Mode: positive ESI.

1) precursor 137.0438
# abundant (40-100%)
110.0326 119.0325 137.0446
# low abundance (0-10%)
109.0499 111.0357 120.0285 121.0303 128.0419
Composition C5H5N4O+; not identified further. A better scan would help confirm this. Observed at 22 s.

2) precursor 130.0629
# abundant (40-100%)
130.0625 [C7H9NNa+ (precursor)]
# less abundant (10-40%)
103.0511
# low abundance (0-10%)
103.0317 104.0448 [C5H7NNa+ (loss of C2H2)]
Best ion formula, uncertain: C7H9NNa+. Observed at 124 s.
Structure candidates for C7H9N [M+Na]+, most likely first: o-Toluidine, Cc1ccccc1N, p=0.32; 2,6-Dimethylpyridine, Cc1cccc(C)n1, p=0.05; none of these, p=0.63

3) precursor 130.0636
# abundant (40-100%)
103.0528 [C8H7+ (loss of HCN)] 130.0631 [C9H8N+ (precursor)]
# less abundant (10-40%)
128.0513
# low abundance (0-10%)
103.0247
Composition C9H8N+; not identified further. A better scan would help confirm this. Observed at 158 s.

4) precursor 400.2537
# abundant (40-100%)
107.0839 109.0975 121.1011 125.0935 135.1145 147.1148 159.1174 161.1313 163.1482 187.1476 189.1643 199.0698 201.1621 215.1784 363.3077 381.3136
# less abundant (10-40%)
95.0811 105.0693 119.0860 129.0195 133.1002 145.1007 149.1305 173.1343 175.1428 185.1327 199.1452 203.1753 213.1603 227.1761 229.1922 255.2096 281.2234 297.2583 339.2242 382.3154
Fragments with one fitting formula: 163.1482 C12H19+, 121.1011 C9H13+. Formula: undetermined. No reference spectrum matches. Observed at 410 s.

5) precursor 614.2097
# abundant (40-100%)
123.0437 [C7H7O2+] 259.0964 [C15H15O4+]
# less abundant (10-40%)
141.0175 [C6H5O4+] 149.0582 [C9H9O2+] 324.1021 [C22H14NO2+]
# low abundance (0-10%)
124.0476 147.0140 147.0351 149.0391 149.0794 [C6H13O4+] 189.0364 [C7H9O6+] 201.0487 219.0565 260.0863 263.0428 283.0733 [C20H11O2+] 301.1068 [C17H17O5+] 325.1045 381.0993 [C14H21O12+] 399.0739 [C13H19O14+] 399.1008 443.0901 443.1350 [C16H27O14+] 570.1979
Best ion formula, uncertain: C27H36NO15+. Observed at 175 s.

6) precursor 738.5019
# abundant (40-100%)
164.0043 184.0693
# less abundant (10-40%)
120.9634 146.9812 [C2H5NaO4P+] 185.0721 575.5051 [C37H67O4+] 576.5055 597.4719 598.4893 695.4541 [C37H69NaO8P+ (loss of C2H5N)] 696.4522 [C36H68NNaO8P+ (loss of C3H6)] 738.4979 [C39H74NNaO8P+ (precursor)]
# low abundance (0-10%)
95.0837 121.0971 123.1157 135.1205 137.1231 186.0798 187.0755 252.2209 263.2329 313.2651 339.2864 417.2279 433.2403 459.2588 500.3035 [C24H48NNaO6P+] 536.4644 556.4999 557.4713 558.4258 598.4172 601.5207 [C37H70NaO4+] 680.4764 681.4348 681.4683
Best ion formula, uncertain: C39H74NNaO8P+. Likely class: Glycerophospholipids. Observed at 636 s.

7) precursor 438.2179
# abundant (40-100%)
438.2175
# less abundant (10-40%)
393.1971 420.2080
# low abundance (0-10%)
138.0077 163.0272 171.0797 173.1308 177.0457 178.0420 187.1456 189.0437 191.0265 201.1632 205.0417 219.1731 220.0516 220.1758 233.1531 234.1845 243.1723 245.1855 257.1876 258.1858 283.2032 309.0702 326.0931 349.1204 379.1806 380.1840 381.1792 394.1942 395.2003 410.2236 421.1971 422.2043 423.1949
Precursor loses H2O to 420.2080, CO to 410.2236, CH3NO to 393.1971. Ranked ion formulas (unconfirmed): C25H32N3O2S+ (score 0.33, explains 100%). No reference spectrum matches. Observed at 438 s.

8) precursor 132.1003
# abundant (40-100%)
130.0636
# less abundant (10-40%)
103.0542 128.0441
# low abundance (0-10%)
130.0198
Best ion formula, uncertain: C6H14NO2+. Much of the strong signal is not assigned to this ion. Observed at 46 s.

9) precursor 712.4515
# abundant (40-100%)
529.3881
# less abundant (10-40%)
146.9814 184.0739 438.2189 [C19H37NO8P+] 530.3847 653.3781 [C35H58O9P+ (loss of C3H9N)] 654.3768 [C34H57NO9P+ (loss of C4H10)] 712.4528 [C38H67NO9P+ (precursor)]
# low abundance (0-10%)
121.0992 184.0418 185.0808 282.2824 301.1363 339.2798 361.2737 369.1089 375.2162 389.2485 393.2063 421.1789 433.1552 435.2490 439.1946 439.2255 443.2557 461.2863 469.2692 506.3597 507.4170 529.1745 529.2117 529.2546 530.3115 531.3937 [C33H56O3P+] 532.4114 655.3900 [C35H60O9P+ (loss of C3H7N)]
Best ion formula, uncertain: C38H67NO9P+. Another ion of the same compound would help confirm this. Observed at 439 s.

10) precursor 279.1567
# abundant (40-100%)
149.0224 [C8H5O3+]
# less abundant (10-40%)
148.9925 150.0262
# low abundance (0-10%)
105.0734 146.0844 161.1323 167.0325 [C8H7O4+] 206.0875 219.0680 233.1336
Best ion formula, uncertain: C16H23O4+. A better scan would help confirm this. Observed at 94 s.
Structure candidates for C16H22O4 [M+H]+, most likely first: Dibutyl phthalate, CCCCOC(=O)c1ccccc1C(=O)OCCCC, p=0.14; Diisobutyl phthalate, CC(C)COC(=O)c1ccccc1C(=O)OCC(C)C, p=0.03; none of these, p=0.83

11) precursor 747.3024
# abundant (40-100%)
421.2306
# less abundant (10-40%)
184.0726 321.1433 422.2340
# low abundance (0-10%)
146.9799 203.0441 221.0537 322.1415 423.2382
Ranked ion formulas (unconfirmed): C29H51N2O20+ (score 0.09, explains 100%). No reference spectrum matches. Observed at 379 s.

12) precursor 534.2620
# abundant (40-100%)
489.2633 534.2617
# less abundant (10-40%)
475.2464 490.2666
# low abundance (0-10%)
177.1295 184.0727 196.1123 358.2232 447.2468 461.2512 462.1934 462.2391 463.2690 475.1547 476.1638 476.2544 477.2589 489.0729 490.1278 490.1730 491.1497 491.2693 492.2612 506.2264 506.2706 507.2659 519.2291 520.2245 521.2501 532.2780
Ranked ion formulas (unconfirmed): C35H36NO4+ (score 0.11, explains 75%). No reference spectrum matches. Observed at 477 s.

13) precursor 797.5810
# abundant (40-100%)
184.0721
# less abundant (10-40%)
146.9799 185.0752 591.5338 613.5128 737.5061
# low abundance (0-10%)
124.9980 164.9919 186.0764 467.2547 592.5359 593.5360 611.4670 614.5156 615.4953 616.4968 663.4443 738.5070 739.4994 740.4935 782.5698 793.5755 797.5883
Best ion formula, uncertain: C45H83NO8P+. The selected precursor is its M+1 isotope peak. Observed at 500 s.

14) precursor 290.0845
# abundant (40-100%)
159.0255 [C5H4N4NaO+] 174.0364 [C5H5N5NaO+]
# less abundant (10-40%)
112.0460
# low abundance (0-10%)
102.0576 120.0782 [C6H11NNa+] 155.0388 175.0376 198.9621 203.0191
Likely formula C10H13N5O4 ([M+Na]+, ion C10H13N5NaO4+). Another ion of the same compound would help confirm this. Observed at 28 s.

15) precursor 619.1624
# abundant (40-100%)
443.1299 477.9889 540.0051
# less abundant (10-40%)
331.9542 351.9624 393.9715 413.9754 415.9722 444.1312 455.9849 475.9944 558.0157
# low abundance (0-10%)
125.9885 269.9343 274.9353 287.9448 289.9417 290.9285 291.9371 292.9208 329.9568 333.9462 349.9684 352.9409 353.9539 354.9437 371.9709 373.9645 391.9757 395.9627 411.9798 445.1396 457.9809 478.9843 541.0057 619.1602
Best ion formula, uncertain: C27H32NaO15+. Another ion of the same compound would help confirm this. Much of the strong signal is not assigned to this ion. Observed at 173 s.

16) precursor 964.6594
# abundant (40-100%)
427.3192 [C28H43O3+] 445.3288 [C28H45O4+] 466.2972
# less abundant (10-40%)
409.3087 [C28H41O2+] 410.3104 413.3028 [C27H41O3+] 428.3247 446.3326 467.3007 484.3627 [C27H50NO6+]
# low abundance (0-10%)
126.0198 [C5H4NO3+] 171.1017 253.1944 255.2110 313.2491 323.2713 341.2831 [C24H37O+] 342.2882 365.3212 383.3287 411.3138 414.3040 429.3294 431.3132 [C27H43O4+] 432.3164 447.3352 463.3417 [C28H47O5+] 464.2804 464.3438 468.2989 481.3514 [C28H49O6+] 482.2938 [C22H44NO10+] 482.3555 485.3645 498.3746 499.3829
Best ion formula, uncertain: C57H90NO11+. Another ion of the same compound would help confirm this. Observed at 319 s.

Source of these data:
Source given for the study: animalia
Mass spectrometer: maXis
Preparation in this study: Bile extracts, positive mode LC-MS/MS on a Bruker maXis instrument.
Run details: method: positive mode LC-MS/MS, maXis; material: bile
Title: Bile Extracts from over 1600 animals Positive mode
Keywords: Bile Acids, Animals, Bile Salts
